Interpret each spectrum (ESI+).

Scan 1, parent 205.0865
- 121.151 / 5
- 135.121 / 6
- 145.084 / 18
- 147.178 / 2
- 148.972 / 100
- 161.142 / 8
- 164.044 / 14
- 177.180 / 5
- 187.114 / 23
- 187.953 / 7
Ion formula probably C12H13O3+. This scan alone may not settle the call. Some main peaks are unassigned, so the spectrum may be mixed. Eluted at 19.4 min.

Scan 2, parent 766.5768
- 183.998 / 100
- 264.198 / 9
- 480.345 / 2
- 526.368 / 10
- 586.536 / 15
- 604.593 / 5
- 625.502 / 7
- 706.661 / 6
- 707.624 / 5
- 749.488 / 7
Ion formula probably C44H81NO7P+. Some main peaks are unassigned, so the spectrum may be mixed. Eluted at 19.5 min.

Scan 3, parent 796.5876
- 184.044 / 100
- 510.477 / 2
- 655.650 / 8
- 673.581 / 4
- 737.580 / 12
- 753.534 / 33 C42H76NO8P+•
Likely the lipid PE 40:4 (C45H82NO8P, [M+H]+). This scan alone may not settle the call. (p = 0.77). Eluted at 19.6 min.

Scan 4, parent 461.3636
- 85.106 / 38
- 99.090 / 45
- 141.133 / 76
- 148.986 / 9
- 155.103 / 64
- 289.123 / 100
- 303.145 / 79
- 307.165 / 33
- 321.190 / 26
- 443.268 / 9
Ion formula probably C29H49O4+. This scan alone may not settle the call. Some main peaks are unassigned, so the spectrum may be mixed. Eluted at 19.6 min.

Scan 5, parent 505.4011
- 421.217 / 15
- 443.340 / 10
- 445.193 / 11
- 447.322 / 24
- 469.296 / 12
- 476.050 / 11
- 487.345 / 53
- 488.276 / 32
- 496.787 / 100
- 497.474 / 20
Ion formula probably C30H53N2O4+. This scan alone may not settle the call. Some main peaks are unassigned, so the spectrum may be mixed. Eluted at 19.7 min.

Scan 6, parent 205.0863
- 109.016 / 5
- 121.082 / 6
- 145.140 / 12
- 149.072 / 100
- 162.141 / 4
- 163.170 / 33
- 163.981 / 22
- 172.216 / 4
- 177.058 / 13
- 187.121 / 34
Ion formula probably C12H13O3+. This scan alone may not settle the call. Some main peaks are unassigned, so the spectrum may be mixed. Eluted at 19.8 min.

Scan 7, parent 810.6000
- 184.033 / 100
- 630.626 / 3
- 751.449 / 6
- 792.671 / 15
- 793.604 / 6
Ion formula probably C46H85NO8P+. This scan alone may not settle the call. Eluted at 19.9 min.

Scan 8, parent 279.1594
- 149.024 / 100 C8H5O3+
- 279.158 / 2 C16H23O4+ precursor
Likely formula C16H22O4 ([M+H]+, ion C16H23O4+). Likely class: Benzene and substituted derivatives. (p = 0.85). Eluted at 20.1 min.
Possible structures for C16H22O4 [M+H]+ (probability): Dibutyl phthalate, CCCCOC(=O)c1ccccc1C(=O)OCCCC 30%; Octyl hydrogen phthalate, CCCCCCCCOC(=O)c1ccccc1C(=O)O 6%; Diisobutyl phthalate, CC(C)COC(=O)c1ccccc1C(=O)OCC(C)C 6%; something else 58%

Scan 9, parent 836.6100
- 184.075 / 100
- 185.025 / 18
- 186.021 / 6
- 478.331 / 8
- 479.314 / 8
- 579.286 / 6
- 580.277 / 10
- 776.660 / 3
A weak lead: PC 40:6, C48H84NO8P, [M+H]+. The selected precursor is its M+2 isotope peak. (p = 0.51). Eluted at 20.1 min.

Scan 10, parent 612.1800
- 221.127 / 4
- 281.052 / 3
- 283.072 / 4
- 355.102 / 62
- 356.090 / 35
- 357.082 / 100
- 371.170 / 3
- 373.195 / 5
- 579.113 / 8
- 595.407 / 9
No confident formula. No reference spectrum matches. Eluted at 20.4 min.

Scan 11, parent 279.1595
- 149.024 / 100 C8H5O3+
- 279.157 / 3 C16H23O4+ precursor
Likely formula C16H22O4 ([M+H]+, ion C16H23O4+). Likely class: Benzene and substituted derivatives. (p = 0.84). Eluted at 20.4 min.
Possible structures for C16H22O4 [M+H]+ (probability): Dibutyl phthalate, CCCCOC(=O)c1ccccc1C(=O)OCCCC 34%; Octyl hydrogen phthalate, CCCCCCCCOC(=O)c1ccccc1C(=O)O 7%; Diisobutyl phthalate, CC(C)COC(=O)c1ccccc1C(=O)OCC(C)C 7%; something else 52%

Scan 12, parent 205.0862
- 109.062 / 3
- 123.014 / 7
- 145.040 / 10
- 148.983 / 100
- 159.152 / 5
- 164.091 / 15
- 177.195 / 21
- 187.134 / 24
Ion formula probably C12H13O3+. This scan alone may not settle the call. Some main peaks are unassigned, so the spectrum may be mixed. Eluted at 20.5 min.

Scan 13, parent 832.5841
- 146.982 / 38 C2H5NaO4P+
- 341.306 / 8 C21H41O3+
- 489.240 / 5 C25H39NaO6P+
- 627.537 / 15 C41H71O4+
- 649.518 / 100
- 650.530 / 2
- 773.512 / 16 C43H75NaO8P+ (C3H9N lost)
- 832.587 / 4 C46H84NNaO8P+ precursor
A weak lead: PC 38:4, C46H84NO8P, [M+Na]+. (p = 0.50). Eluted at 20.5 min.

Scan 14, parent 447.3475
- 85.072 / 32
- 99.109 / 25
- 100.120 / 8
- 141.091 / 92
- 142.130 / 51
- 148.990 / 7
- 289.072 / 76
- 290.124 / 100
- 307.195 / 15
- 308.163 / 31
Ion formula probably C28H47O4+. Some main peaks are unassigned, so the spectrum may be mixed. Eluted at 20.6 min.

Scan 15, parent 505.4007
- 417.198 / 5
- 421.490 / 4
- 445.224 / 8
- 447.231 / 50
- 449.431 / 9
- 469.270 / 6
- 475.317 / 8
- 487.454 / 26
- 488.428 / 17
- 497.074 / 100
Ion formula probably C30H53N2O4+. This scan alone may not settle the call. Some main peaks are unassigned, so the spectrum may be mixed. Eluted at 20.6 min.

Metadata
Source: Homo sapiens
Instrument: LTQ Velos ETD
Sample: method: LC-MS/MS lipidomics, positive mode; material: cerebrospinal fluid; clinical group: reference population, no known metabolic disease
Dataset: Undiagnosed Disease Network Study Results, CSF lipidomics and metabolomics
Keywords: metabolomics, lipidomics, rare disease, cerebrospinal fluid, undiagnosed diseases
